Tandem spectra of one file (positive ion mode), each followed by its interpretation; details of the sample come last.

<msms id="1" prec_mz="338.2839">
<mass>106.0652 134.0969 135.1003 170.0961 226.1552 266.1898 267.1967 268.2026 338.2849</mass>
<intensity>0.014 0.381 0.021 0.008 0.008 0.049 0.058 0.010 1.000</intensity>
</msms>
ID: Likely CC(C)(C)CC(C)(C)c1ccc(Nc2ccc(C(C)(C)C)cc2)cc1 (C24H35N, [M+H]+). Elutes at 9.8 min.
Ranked candidates for C24H35N [M+H]+: 0.75 CC(C)(C)CC(C)(C)c1ccc(Nc2ccc(C(C)(C)C)cc2)cc1; 0.25 other
Peaks: 338.2849 precursor; 267.1967 C19H25N+•; 266.1898 C19H24N+ (piece *C(C)(C)c1ccc(Nc2ccc(C(C)(C)C)cc2)cc1); 134.0969 C9H12N+

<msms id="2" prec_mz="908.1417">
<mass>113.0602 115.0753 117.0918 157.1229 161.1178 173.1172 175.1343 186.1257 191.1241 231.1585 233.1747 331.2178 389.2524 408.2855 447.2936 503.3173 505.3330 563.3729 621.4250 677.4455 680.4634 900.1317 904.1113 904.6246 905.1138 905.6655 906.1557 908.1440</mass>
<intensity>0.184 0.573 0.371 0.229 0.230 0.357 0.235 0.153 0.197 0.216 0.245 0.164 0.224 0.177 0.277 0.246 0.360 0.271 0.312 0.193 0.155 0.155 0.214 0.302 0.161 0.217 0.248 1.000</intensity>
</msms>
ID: Low-mass fragments fit 157.1229 C9H17O2+, 117.0918 C6H13O2+, 113.0602 C6H9O2+. Elutes at 9.9 min.

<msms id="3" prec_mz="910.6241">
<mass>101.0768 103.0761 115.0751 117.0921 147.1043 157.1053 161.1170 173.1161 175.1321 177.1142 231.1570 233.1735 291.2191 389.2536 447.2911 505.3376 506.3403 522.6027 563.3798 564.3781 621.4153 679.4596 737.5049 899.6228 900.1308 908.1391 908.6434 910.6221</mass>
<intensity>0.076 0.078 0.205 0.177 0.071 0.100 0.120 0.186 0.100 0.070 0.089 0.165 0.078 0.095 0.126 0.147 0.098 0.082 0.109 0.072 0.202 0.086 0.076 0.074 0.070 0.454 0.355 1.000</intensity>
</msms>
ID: Low-mass fragments fit 103.0761 C5H11O2+. Elutes at 9.9 min.

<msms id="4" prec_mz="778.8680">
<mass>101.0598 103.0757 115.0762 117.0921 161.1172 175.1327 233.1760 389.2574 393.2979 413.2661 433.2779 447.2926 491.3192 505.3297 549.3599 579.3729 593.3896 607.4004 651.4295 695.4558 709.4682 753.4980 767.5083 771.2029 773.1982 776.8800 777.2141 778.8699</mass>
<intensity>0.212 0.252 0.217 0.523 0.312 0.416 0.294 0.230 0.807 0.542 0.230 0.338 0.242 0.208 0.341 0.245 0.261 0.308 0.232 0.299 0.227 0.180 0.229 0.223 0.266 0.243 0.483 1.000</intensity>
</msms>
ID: Low-mass fragments fit 115.0762 C6H11O2+, 103.0757 C5H11O2+. Elutes at 10.0 min.

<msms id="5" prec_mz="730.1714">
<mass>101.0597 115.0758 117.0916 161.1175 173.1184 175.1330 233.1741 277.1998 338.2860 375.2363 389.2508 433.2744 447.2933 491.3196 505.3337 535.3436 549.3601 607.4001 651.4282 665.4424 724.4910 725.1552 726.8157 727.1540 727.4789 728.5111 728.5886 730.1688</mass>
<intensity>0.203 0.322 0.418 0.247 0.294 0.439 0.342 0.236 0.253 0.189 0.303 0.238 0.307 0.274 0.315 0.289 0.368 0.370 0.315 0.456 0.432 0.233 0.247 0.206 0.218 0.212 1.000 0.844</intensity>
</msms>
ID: Low-mass fragments fit 117.0916 C6H13O2+, 115.0758 C6H11O2+. Elutes at 10.0 min.

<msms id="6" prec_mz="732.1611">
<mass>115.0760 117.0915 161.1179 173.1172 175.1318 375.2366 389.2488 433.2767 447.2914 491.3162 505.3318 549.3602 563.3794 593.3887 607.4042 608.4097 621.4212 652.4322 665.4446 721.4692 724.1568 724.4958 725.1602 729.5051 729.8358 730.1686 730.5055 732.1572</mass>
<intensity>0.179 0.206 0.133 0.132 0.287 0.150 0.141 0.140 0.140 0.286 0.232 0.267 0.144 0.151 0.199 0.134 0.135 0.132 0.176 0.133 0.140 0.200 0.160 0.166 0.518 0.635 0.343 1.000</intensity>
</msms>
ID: Low-mass fragments fit 117.0915 C6H13O2+, 115.0760 C6H11O2+. Elutes at 10.1 min.

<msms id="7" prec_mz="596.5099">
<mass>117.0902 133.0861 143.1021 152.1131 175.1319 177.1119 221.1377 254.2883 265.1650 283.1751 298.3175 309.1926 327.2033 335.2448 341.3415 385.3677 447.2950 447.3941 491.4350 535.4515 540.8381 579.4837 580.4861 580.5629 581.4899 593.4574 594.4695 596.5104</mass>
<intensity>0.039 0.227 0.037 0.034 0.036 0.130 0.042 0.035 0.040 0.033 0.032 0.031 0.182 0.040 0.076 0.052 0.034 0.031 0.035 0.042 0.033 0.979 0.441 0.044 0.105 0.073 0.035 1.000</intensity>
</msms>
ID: C32H70NO8+; most likely C32H66O8 as [M+NH4]+. No structure assigned. Likely class: Organooxygen compounds. Elutes at 10.1 min.
Ranked candidates for C32H66O8 [M+NH4]+: 0.53 CCCCCCCCCCCCCCCCCCOCCOCCOCCOCCOCCOCCOCCO; 0.47 other
Peaks: 596.5104 precursor; 579.4837 C32H67O8+; 265.1650 C12H25O6+

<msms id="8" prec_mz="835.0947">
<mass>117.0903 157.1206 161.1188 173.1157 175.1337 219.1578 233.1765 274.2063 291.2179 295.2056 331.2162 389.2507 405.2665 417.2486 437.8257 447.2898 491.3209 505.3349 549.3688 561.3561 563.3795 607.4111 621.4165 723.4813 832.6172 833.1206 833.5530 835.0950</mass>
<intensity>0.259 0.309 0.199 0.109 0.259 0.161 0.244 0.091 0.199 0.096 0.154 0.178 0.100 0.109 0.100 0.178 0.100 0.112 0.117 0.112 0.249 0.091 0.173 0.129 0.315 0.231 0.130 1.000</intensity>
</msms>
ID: No annotation. Elutes at 10.2 min.

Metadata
Sample origin: Cyanobacteria
MS platform: maXis
Title: Cyanobacteria Plate 32 33 34
